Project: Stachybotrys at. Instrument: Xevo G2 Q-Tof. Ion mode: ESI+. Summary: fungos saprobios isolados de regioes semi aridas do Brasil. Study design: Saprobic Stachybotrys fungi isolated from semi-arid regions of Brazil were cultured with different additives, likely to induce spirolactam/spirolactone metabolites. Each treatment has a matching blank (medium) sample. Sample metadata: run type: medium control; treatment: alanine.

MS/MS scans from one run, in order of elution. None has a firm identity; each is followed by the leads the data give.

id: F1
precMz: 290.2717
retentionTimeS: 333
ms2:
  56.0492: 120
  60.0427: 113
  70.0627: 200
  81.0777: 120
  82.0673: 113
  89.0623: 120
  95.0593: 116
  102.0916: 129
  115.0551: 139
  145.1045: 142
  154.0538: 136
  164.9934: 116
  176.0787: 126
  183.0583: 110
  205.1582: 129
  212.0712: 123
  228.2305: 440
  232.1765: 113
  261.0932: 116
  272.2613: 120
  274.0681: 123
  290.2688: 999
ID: Tentative composition C16H36NO3+.

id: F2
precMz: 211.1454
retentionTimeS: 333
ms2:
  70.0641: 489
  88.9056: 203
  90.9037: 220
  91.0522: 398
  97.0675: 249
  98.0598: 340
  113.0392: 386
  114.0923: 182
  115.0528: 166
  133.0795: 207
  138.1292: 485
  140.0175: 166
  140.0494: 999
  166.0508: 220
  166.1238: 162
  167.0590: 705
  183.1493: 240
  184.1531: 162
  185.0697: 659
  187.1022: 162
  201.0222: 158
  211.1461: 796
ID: No confident formula. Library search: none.

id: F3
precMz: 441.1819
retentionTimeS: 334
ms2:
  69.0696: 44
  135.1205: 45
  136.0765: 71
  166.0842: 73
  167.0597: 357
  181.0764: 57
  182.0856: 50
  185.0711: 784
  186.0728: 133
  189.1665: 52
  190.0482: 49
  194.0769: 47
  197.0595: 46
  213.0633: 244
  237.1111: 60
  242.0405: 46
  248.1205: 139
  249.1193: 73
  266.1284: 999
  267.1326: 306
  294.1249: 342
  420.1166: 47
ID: Ion C22H25N4O6+, likely [M+H]+ of C22H24N4O6; structure open. Class: Carboxylic acids and derivatives. This scan alone may not settle the call. Estimated probability 0.88.
Annotated peaks: 69.0696 C5H9+; 167.0597 C11H7N2+; 181.0764 C12H9N2+; 185.0711 C11H9N2O+; 194.0769 C5H12N3O5+; 197.0595 C13H9O2+; 213.0633 C9H11NO5+•; 242.0405 C8H8N3O6+; 249.1193 C8H17N4O5+; 266.1284 C16H16N3O+; 294.1249 C19H18O3+•
Candidates for C22H24N4O6 [M+H]+, with the chance of each: CC(C)C(NC(=O)c1cc2c(cn1)[nH]c1ccccc12)C(=O)NC(CCC(=O)O)C(=O)O (in silico): 0.18; not listed: 0.82

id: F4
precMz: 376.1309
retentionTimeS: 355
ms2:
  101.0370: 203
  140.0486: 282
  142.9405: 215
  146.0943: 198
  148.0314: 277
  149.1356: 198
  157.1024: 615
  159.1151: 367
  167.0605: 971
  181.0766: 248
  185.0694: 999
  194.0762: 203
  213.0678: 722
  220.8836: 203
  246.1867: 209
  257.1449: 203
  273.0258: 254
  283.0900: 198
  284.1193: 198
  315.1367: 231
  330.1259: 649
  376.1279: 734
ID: Tentative composition C21H18N3O4+. This scan alone may not settle the call.

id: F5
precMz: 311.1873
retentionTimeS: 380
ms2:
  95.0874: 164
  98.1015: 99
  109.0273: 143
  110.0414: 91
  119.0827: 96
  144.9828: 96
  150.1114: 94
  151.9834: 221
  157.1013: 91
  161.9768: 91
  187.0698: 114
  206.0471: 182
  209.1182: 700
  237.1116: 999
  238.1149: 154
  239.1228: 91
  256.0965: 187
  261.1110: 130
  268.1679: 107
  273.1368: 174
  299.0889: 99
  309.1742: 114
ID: Ion C17H27O5+, likely [M+H]+ of C17H26O5; structure open.

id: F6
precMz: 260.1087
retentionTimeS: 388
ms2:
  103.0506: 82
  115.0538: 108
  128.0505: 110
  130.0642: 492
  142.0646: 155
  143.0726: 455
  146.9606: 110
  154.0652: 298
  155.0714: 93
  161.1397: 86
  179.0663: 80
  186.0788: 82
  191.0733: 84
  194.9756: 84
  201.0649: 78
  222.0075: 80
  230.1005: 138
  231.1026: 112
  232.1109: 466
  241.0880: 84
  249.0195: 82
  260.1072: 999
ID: Tentative composition C18H14NO+.

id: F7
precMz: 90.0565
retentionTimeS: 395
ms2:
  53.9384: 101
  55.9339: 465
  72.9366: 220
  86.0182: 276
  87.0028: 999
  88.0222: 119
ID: Ion formula C3H8NO2+; adduct and structure open. Much of the strong signal is not assigned to this ion.

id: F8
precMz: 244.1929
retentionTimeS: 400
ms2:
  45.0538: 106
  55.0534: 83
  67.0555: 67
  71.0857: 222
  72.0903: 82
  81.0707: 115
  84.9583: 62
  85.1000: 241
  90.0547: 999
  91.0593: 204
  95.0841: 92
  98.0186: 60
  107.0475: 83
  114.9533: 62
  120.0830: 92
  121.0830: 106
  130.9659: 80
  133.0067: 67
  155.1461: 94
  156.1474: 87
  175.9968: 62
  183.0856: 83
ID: Tentatively Ala-C10:0, CCCCCCCCCC(=O)NC(C)C(=O)O or a related isomer (C13H25NO3, [M+H]+). Estimated probability 0.58.
Annotated peaks: 55.0534 C4H7+; 71.0857 C5H11+; 81.0707 C6H9+; 85.1000 C6H13+; 90.0547 C3H8NO2+; 95.0841 C7H11+
Candidates for C13H25NO3 [M+H]+, with the chance of each: Ala-C10:0, CCCCCCCCCC(=O)NC(C)C(=O)O: 0.43; not listed: 0.57

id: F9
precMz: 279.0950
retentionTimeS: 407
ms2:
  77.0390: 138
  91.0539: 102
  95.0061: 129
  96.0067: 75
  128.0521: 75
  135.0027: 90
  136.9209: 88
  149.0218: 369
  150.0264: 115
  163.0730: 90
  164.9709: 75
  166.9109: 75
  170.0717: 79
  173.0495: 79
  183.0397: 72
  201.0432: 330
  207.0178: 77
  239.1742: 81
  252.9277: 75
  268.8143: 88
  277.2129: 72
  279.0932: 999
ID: Tentative composition C18H16OP+.

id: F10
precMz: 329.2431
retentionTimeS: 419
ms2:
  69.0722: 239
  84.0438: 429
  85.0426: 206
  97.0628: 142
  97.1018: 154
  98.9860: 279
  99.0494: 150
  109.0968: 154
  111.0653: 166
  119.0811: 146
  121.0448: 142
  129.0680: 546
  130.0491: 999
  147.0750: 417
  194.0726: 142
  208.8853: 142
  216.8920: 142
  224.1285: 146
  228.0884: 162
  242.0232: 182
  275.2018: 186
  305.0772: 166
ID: By mass alone: 147.0750 C5H11N2O3+, 130.0491 C5H8NO3+, 111.0653 C4H7N4+, 97.1018 C7H13+, 84.0438 C4H6NO+. Commonly read as 84.0438 (glutamate or glutamine fragment), though other structures fit. No confident formula. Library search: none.

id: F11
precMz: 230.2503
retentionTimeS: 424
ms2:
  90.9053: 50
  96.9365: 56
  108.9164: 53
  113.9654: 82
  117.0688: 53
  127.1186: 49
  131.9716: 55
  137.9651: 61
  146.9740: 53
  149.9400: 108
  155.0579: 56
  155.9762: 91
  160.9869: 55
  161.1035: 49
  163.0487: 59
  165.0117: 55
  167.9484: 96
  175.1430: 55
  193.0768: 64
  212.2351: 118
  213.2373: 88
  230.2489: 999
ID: Tentative composition C14H32NO+.

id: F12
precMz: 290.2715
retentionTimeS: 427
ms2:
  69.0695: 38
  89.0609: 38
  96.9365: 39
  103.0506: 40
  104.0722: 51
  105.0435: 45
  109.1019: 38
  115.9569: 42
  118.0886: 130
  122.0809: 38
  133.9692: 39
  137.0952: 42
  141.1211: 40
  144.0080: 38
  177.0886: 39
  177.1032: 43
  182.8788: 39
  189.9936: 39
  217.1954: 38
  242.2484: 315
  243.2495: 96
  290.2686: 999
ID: Tentative composition C16H36NO3+.

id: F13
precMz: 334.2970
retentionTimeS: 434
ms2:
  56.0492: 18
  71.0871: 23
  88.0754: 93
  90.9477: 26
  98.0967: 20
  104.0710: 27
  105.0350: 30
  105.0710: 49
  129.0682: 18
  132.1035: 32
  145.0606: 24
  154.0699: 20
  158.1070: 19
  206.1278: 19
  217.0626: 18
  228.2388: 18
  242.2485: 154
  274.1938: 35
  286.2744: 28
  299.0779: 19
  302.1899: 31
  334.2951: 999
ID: By mass alone: 104.0710 C4H10NO2+, 98.0967 C6H12N+, 88.0754 C4H10NO+, 56.0492 C3H6N+. No confident formula. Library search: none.

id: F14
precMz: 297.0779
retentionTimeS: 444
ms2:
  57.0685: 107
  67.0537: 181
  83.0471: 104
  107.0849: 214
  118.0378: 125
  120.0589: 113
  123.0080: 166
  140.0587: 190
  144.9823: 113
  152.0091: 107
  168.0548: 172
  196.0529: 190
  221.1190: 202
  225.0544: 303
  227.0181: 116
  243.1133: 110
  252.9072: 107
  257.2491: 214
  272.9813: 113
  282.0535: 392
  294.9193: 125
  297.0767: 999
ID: Tentative composition C17H13O5+.

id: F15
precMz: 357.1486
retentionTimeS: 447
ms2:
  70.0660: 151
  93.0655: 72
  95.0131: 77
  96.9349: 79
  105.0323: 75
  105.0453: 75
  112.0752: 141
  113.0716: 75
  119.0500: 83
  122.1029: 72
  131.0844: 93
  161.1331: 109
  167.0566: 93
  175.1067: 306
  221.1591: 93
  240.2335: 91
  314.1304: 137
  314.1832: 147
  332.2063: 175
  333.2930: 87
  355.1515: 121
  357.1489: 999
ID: By mass alone: 131.0844 C10H11+, 113.0716 C5H9N2O+, 95.0131 C5H3O2+. No confident formula. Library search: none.
